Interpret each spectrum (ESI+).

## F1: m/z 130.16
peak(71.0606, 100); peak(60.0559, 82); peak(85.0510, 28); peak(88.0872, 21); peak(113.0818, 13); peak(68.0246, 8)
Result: Formula: undetermined. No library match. tR 12.0 min.

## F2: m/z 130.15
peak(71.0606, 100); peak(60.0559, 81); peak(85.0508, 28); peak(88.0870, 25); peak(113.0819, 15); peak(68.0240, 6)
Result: Formula: undetermined. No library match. tR 12.0 min.

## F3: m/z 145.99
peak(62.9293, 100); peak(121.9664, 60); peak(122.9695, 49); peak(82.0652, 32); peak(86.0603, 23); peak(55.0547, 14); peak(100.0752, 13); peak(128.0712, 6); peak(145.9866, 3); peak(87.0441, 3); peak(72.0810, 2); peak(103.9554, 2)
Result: Reads as inorganic or metal-containing ion. A better scan would help confirm this. tR 12.0 min.

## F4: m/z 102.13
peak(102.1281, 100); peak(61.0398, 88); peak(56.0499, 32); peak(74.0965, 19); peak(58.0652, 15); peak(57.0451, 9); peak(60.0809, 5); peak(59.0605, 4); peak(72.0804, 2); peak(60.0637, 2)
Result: Formula: undetermined. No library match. tR 12.0 min.

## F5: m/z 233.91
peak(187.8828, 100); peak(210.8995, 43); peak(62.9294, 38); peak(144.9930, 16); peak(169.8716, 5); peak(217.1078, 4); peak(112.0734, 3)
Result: Reads as inorganic or metal-containing ion. tR 12.0 min.

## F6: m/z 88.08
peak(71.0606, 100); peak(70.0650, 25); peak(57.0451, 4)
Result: Formula: undetermined. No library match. tR 12.1 min.

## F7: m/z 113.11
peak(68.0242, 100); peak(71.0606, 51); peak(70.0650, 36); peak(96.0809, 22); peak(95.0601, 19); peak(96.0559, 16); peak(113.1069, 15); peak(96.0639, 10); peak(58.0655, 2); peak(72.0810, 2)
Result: Formula: undetermined. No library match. tR 12.1 min.

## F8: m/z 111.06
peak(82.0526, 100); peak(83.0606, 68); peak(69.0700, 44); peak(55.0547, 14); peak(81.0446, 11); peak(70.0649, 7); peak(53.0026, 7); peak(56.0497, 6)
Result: Formula: undetermined. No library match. tR 12.0 min.

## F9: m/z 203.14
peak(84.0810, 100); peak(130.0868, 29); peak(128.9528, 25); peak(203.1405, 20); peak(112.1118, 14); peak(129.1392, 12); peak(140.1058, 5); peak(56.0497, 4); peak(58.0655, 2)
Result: By mass alone: 130.0868 C6H12NO2+, 129.1392 C7H17N2+, 112.1118 C7H14N+, 84.0810 C5H10N+. Possible markers: 84.0810 (lysine or pipecolate immonium). Formula: undetermined. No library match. tR 12.0 min.

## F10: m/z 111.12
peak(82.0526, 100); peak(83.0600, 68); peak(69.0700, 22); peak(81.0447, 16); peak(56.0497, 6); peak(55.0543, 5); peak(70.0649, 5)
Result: Formula: undetermined. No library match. tR 12.0 min.

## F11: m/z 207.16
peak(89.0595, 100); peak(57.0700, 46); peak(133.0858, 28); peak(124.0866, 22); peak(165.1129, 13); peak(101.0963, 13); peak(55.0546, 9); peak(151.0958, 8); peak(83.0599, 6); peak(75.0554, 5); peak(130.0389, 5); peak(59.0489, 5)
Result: By mass alone: 133.0858 C6H13O3+, 124.0866 C6H10N3+, 101.0963 C6H13O+, 89.0595 C4H9O2+, 83.0599 C4H7N2+, 59.0489 C3H7O+, 57.0700 C4H9+. Possible markers: 133.0858 (polyethylene glycol unit), 89.0595 (polyethylene glycol unit). Formula: undetermined. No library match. tR 12.0 min.

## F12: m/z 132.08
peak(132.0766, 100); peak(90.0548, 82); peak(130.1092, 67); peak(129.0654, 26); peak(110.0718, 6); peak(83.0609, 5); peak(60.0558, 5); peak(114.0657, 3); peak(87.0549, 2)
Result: Formula: undetermined. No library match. tR 12.1 min.

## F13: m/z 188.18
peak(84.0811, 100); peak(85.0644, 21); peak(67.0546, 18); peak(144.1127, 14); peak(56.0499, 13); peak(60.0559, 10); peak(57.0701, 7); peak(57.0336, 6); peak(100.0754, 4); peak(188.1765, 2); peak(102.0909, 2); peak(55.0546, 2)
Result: Formula: undetermined. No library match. tR 12.0 min.

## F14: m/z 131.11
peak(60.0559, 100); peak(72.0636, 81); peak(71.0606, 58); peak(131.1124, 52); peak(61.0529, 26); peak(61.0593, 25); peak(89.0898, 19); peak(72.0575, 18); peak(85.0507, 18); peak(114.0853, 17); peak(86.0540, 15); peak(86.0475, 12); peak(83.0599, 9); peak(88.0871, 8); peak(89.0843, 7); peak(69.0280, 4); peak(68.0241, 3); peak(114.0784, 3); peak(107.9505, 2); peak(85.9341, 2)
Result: Formula: undetermined. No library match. tR 12.1 min.

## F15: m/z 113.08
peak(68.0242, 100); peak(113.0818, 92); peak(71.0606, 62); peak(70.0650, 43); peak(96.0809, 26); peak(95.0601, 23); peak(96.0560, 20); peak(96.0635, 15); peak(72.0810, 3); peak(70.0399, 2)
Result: Formula: undetermined. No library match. tR 12.0 min.

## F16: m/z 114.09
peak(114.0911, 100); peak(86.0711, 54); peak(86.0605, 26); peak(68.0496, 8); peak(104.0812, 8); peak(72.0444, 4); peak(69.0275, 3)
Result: By mass alone: 86.0711 C3H8N3+, 86.0605 C4H8NO+, 72.0444 C3H6NO+, 68.0496 C4H6N+. Formula: undetermined. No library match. tR 12.0 min.

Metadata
Source: Homo sapiens
MS platform: Q Exactive
Sample metadata: extract: chloroform/methanol/water (1:3:1); smoking: NonSmoker; method: pHILIC, Q Exactive, positive mode MS/MS; clinical group: resistant hypertension patients; material: urine
Dataset: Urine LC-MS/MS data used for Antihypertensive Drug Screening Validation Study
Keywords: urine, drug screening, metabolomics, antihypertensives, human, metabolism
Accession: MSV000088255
